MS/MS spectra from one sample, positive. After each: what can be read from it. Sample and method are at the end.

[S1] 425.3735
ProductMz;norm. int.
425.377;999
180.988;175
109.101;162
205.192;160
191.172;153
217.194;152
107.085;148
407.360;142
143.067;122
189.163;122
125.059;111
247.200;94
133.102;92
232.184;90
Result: Tentative composition C30H49O+. RT 8.2 min.

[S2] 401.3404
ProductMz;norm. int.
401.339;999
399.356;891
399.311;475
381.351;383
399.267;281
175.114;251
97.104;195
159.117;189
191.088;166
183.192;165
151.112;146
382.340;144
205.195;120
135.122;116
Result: Tentative composition C27H45O2+. This scan alone may not settle the call. Much of the strong signal is not assigned to this ion. RT 8.2 min.

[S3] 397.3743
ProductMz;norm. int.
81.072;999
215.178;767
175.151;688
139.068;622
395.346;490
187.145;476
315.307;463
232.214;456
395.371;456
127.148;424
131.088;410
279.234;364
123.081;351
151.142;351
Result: Low-mass fragments fit 127.148 C9H19+. RT 8.3 min.

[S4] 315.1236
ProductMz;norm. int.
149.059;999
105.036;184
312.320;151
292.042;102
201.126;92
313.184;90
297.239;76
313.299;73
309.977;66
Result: [M+H]+ of C18H18O5, probably Diethylene glycol dibenzoate, O=C(OCCOCCOC(=O)c1ccccc1)c1ccccc1. RT 8.3 min.
Chance of each structure for C18H18O5 [M+H]+: 0.75 Diethylene glycol dibenzoate, O=C(OCCOCCOC(=O)c1ccccc1)c1ccccc1 | 0.25 not listed

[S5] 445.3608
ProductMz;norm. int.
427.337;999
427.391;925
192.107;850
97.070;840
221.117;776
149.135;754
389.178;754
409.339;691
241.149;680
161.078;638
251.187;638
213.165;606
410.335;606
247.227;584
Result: Losses from the precursor: 2 H2O to 409.339. Tentative composition C29H49O3+. This scan alone may not settle the call. Much of the strong signal is not assigned to this ion. RT 8.3 min.

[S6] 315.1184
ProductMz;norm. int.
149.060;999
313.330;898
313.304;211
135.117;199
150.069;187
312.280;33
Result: Tentative composition C16H20NaO5+. This scan alone may not settle the call. RT 8.3 min.
Chance of each structure for C16H20O5 [M+Na]+: 0.33 2-[2-(2-prop-2-ynoxyethoxy)ethoxy]ethyl benzoate, C#CCOCCOCCOCCOC(=O)c1ccccc1 | 0.67 not listed

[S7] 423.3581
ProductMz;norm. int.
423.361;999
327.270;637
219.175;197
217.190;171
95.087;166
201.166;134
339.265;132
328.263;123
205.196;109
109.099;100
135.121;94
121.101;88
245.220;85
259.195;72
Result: C30H47O+; most likely C30H46O as [M+H]+. No structure assigned. RT 8.4 min.

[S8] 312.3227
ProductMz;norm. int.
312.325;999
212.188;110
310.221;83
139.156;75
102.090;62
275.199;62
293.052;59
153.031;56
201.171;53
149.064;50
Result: Tentative composition C20H42NO+. This scan alone may not settle the call. RT 8.4 min.

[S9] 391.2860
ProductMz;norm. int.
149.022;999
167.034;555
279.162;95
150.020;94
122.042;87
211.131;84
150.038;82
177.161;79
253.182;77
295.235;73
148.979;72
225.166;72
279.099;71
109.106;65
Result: C24H39O4+; most likely C24H38O4 as [M+H]+. No structure assigned. Class: Benzene and substituted derivatives. RT 8.4 min.

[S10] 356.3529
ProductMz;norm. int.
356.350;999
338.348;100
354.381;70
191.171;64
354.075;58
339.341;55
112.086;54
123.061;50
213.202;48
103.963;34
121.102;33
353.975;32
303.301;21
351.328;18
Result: Tentative composition C22H46NO2+. This scan alone may not settle the call. RT 8.4 min.

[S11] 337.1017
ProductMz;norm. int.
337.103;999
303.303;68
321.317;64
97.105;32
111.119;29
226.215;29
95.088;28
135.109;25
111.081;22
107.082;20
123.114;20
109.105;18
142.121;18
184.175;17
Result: Tentative composition C18H18NaO5+. Another ion of the same compound would help confirm this. RT 8.4 min.

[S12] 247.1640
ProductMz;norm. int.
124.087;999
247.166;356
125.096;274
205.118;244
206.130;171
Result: Losses from the precursor: C3H6 to 205.118. Tentative composition C12H19N6+. This scan alone may not settle the call. RT 8.6 min.

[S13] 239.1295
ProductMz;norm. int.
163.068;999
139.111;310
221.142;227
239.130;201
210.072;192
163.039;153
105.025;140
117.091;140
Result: Tentative composition C13H19O4+. This scan alone may not settle the call. Much of the strong signal is not assigned to this ion. RT 8.7 min.

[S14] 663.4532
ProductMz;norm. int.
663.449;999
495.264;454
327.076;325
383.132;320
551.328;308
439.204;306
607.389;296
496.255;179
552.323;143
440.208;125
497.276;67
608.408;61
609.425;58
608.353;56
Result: Losses from the precursor: 3 H2O to 609.425, C4H8 to 607.389. [M+H]+ of C42H63O4P; a weak lead is Tris(2,4-di-tert-butylphenyl)phosphate, CC(C)(C)c1ccc(OP(=O)(Oc2ccc(C(C)(C)C)cc2C(C)(C)C)Oc2ccc(C(C)(C)C)cc2C(C)(C)C)c(C(C)(C)C)c1 or something close to it. RT 8.7 min.
Chance of each structure for C42H63O4P [M+H]+: 0.43 Tris(2,4-di-tert-butylphenyl)phosphate, CC(C)(C)c1ccc(OP(=O)(Oc2ccc(C(C)(C)C)cc2C(C)(C)C)Oc2ccc(C(C)(C)C)cc2C(C)(C)C)c(C(C)(C)C)c1 | 0.04 tris(2,6-ditert-butylphenyl) phosphate, CC(C)(C)c1cccc(C(C)(C)C)c1OP(=O)(Oc1c(C(C)(C)C)cccc1C(C)(C)C)Oc1c(C(C)(C)C)cccc1C(C)(C)C | 0.53 not listed

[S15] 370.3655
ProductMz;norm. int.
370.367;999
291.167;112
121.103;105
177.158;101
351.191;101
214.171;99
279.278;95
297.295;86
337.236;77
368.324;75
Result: Tentative composition C23H48NO2+. This scan alone may not settle the call. RT 8.7 min.

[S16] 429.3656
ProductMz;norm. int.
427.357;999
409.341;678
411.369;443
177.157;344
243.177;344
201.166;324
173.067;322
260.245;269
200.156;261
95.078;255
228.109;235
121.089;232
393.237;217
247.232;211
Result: Unknown. RT 8.7 min.

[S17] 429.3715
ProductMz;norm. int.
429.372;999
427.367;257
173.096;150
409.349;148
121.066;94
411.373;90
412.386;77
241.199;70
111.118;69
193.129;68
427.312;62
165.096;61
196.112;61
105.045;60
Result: Tentative composition C29H49O2+. This scan alone may not settle the call. RT 8.7 min.

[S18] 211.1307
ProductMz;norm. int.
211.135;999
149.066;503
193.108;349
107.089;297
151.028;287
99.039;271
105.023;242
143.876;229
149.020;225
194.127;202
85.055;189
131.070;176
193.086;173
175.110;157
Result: Losses from the precursor: 2 H2O to 175.110. Tentative composition C12H19O3+. This scan alone may not settle the call. Much of the strong signal is not assigned to this ion. RT 8.8 min.

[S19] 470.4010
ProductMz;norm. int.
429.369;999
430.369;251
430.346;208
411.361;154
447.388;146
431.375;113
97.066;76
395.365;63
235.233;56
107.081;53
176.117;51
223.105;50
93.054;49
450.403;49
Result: Candidate ion formulas, none certain: C31H52NO2+, score 0.38. RT 8.8 min.

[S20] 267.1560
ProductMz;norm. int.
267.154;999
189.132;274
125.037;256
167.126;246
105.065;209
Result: Tentative composition C13H24NaO4+. This scan alone may not settle the call. RT 8.9 min.

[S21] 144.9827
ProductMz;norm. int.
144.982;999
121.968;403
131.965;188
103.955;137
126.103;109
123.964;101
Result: Tentative composition C5H2N2NaS+. This scan alone may not settle the call. RT 8.9 min.

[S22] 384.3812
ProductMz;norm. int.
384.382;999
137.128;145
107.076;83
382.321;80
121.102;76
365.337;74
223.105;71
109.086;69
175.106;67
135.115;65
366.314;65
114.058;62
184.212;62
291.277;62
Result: Tentative composition C24H50NO2+. This scan alone may not settle the call. RT 9.0 min.

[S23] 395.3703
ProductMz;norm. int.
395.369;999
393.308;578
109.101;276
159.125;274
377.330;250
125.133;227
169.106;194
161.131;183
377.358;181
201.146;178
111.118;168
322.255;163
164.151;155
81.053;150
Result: Losses from the precursor: H2O to 377.358. Low-mass fragments fit 125.133 C9H17+, 111.118 C8H15+. RT 9.0 min.

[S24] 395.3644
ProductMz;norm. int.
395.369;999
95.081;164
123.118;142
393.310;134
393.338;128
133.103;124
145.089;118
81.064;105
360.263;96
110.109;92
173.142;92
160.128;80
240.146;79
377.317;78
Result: Low-mass fragments fit 123.118 C9H15+. RT 9.0 min.

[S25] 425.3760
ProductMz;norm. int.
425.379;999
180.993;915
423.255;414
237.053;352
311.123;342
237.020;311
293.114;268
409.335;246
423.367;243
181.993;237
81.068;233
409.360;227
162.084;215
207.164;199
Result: Tentative composition C30H49O+. This scan alone may not settle the call. Much of the strong signal is not assigned to this ion. RT 9.0 min.

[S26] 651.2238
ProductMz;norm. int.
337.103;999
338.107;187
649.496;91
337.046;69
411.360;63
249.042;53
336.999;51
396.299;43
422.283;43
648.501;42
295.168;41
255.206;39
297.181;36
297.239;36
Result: Tentative composition C36H36NaO10+. This scan alone may not settle the call. RT 9.1 min.

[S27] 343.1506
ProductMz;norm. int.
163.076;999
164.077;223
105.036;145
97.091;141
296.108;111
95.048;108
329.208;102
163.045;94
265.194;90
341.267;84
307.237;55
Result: [M+H]+ of C20H22O5; best candidate, uncertain: Di(propylene glycol) dibenzoate, CC(COCC(C)OC(=O)c1ccccc1)OC(=O)c1ccccc1. Class: Benzene and substituted derivatives. This scan alone may not settle the call. RT 9.1 min.
Chance of each structure for C20H22O5 [M+H]+: 0.57 Di(propylene glycol) dibenzoate, CC(COCC(C)OC(=O)c1ccccc1)OC(=O)c1ccccc1 | 0.10 2-(2-benzoyloxypropoxy)propyl benzoate, CC(COC(=O)c1ccccc1)OCC(C)OC(=O)c1ccccc1 | 0.09 3-(3-benzoyloxypropoxy)propyl benzoate, O=C(OCCCOCCCOC(=O)c1ccccc1)c1ccccc1 | 0.08 2-(1-benzoyloxypropan-2-yloxy)propyl benzoate, CC(COC(=O)c1ccccc1)OC(C)COC(=O)c1ccccc1 | 0.16 not listed

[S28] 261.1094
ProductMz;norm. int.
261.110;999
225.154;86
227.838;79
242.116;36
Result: Tentative composition C15H17O4+. This scan alone may not settle the call. RT 9.3 min.

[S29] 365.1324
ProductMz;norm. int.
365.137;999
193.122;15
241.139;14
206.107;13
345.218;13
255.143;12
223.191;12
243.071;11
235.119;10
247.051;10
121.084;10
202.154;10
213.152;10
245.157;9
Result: Tentative composition C20H22NaO5+. Another ion of the same compound would help confirm this. RT 9.3 min.

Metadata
Source given for the study: environmental samples
Mass spectrometer: maXis
Treatment: cadaver decomposition
Material: soil swab near human cadaver
Method: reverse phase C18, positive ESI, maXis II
Setting: semi-arid steppe facility
Dataset: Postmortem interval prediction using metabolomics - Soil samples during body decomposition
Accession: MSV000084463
